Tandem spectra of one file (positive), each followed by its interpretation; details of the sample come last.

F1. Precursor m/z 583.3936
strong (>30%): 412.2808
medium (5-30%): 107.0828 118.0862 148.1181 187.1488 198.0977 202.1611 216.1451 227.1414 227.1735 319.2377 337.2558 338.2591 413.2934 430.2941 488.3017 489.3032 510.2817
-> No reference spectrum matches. No confident formula. Small ions: 118.0862 C5H12NO2+. Eluted at 5.0 min.

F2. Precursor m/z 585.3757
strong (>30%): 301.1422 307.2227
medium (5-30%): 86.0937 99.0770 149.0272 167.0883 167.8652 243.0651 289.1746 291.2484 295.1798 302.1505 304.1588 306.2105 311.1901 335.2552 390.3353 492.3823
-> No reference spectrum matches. No confident formula. Eluted at 7.4 min.

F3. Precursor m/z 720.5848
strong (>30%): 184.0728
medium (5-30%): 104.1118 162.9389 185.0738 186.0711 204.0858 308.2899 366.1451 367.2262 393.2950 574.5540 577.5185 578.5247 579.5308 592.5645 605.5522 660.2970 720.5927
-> A weak lead: PC O-32:0, C40H82NO7P, [M+H]+. This scan alone may not settle the call. Confidence 0.63. Eluted at 8.3 min.

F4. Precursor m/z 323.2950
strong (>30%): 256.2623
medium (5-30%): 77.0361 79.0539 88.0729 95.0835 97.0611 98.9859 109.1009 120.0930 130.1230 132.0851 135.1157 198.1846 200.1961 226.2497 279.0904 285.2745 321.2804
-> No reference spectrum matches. No confident formula. Small ions: 109.1009 C8H13+, 79.0539 C6H7+. Eluted at 9.7 min.

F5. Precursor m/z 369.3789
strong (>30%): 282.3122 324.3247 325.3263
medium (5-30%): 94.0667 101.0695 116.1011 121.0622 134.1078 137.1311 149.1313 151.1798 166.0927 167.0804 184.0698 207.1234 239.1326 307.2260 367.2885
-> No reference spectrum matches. No confident formula. Eluted at 11.0 min.

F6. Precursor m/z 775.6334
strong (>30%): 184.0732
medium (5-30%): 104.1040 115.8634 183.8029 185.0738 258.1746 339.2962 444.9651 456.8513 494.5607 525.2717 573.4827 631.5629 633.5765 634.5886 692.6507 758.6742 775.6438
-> Peaks explained: 634.5886 C37H81NO4P+, 184.0732 C5H15NO4P+. Best ion formula, uncertain: C43H88N2O7P+. Eluted at 13.2 min.

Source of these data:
Organism listed for the study: Pseudomonas aeruginosa group
Instrument: maXis
Run details: material: sputum culture in artificial CF medium; setting: pH 5
Dataset: WinCF pH Experiments
Keywords: cystic fibrosis
MassIVE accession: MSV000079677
